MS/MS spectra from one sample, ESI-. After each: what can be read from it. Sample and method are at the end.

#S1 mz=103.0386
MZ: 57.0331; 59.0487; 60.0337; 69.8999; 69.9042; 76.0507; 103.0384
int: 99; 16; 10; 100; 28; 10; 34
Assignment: Precursor loses HNCO to 60.0337, CO2 to 59.0487, CH2O2 to 57.0331. It comes off at 13.3 min. Collision energy 21.5.

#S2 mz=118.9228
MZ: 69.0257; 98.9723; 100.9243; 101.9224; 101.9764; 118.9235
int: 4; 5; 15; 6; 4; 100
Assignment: Likely inorganic or metal-containing ion. (p = 0.65) The spectrum may be mixed. It comes off at 13.3 min. Collision energy 21.5.

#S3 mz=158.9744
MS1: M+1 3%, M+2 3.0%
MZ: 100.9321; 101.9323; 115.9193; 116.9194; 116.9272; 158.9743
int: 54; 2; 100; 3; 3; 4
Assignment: Likely inorganic or metal-containing ion. (p = 0.80). It comes off at 13.3 min. Collision energy 21.5.

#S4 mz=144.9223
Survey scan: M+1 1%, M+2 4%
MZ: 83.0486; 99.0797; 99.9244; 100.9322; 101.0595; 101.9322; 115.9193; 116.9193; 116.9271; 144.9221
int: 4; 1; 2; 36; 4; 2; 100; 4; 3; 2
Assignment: Likely inorganic or metal-containing ion. (p = 0.80). It comes off at 13.3 min. Collision energy 21.5.

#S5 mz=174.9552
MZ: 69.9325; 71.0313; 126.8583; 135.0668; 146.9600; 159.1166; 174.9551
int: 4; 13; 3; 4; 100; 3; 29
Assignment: Likely inorganic or metal-containing ion. (p = 0.65). It comes off at 13.3 min. Collision energy 21.5.

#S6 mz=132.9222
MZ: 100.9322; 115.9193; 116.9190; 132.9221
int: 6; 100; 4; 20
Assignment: Likely inorganic or metal-containing ion. This scan alone may not settle the call. (p = 0.78). It comes off at 13.4 min. Collision energy 21.5.

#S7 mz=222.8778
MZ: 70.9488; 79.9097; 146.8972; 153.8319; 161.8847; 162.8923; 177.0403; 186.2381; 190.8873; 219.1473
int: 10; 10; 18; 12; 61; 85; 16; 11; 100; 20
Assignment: Likely inorganic or metal-containing ion. (p = 0.80). It comes off at 13.4 min. Collision energy 21.5.

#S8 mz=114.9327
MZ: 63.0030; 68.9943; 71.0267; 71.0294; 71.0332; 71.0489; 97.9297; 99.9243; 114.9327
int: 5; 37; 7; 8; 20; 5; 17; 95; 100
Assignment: Likely inorganic or metal-containing ion. This scan alone may not settle the call. (p = 0.78) The spectrum may be mixed. It comes off at 13.4 min. Collision energy 21.5.

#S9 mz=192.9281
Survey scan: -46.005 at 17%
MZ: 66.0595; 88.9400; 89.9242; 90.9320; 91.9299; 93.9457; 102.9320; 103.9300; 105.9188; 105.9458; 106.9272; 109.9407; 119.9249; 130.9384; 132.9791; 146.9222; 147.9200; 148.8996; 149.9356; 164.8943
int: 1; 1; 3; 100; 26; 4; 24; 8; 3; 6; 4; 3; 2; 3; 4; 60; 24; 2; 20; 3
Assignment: Likely inorganic or metal-containing ion. (p = 0.80). It comes off at 13.4 min. Collision energy 21.5.

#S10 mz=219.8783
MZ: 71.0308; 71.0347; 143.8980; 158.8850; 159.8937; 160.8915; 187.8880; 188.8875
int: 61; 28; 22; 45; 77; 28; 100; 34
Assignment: Likely inorganic or metal-containing ion. (p = 0.80). It comes off at 13.4 min. Collision energy 21.5.

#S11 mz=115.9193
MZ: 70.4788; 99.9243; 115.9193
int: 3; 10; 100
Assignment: Likely inorganic or metal-containing ion. This scan alone may not settle the call. (p = 0.78). It comes off at 13.4 min. Collision energy 21.5.

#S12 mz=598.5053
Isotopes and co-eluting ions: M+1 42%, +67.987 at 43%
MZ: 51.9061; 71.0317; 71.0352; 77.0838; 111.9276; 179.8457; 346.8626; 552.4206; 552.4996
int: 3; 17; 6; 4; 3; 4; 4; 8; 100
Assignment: The ion is C35H68NO6-. This scan alone may not settle the call. (p = 0.97). It comes off at 13.5 min. Collision energy 21.5.
Annotated peaks: 552.4996 C34H66NO4- (loss of CH2O2)

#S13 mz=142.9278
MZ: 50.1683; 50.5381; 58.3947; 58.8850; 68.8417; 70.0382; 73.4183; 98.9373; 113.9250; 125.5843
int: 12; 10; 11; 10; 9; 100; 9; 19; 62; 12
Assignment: Likely inorganic or metal-containing ion. (p = 0.80). It comes off at 13.5 min. Collision energy 21.5.

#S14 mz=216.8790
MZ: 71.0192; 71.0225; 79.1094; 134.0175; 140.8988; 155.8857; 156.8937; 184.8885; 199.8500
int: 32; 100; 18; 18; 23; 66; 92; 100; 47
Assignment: Likely inorganic or metal-containing ion. (p = 0.80). It comes off at 13.5 min. Collision energy 21.5.

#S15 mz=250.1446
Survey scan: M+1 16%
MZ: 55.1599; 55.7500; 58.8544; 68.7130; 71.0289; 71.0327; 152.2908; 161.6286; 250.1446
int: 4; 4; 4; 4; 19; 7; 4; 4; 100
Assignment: Likely inorganic or metal-containing ion. This scan alone may not settle the call. (p = 0.78). It comes off at 13.5 min. Collision energy 21.5.

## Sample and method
Sample origin: Solanum lycopersicum
Instrument: Thermo Q Exactive Plus Orbitrap
Sample metadata: extract: isopropanol/chloroform/methanol lipid extraction; treatment: control (no waterlogging); method: C30 reversed phase, negative mode; strain: Moneymaker; material: roots; chromatography: Reversed phase; Thermo Accucore C30 (150 x 2.1mm,2.6um)
Project: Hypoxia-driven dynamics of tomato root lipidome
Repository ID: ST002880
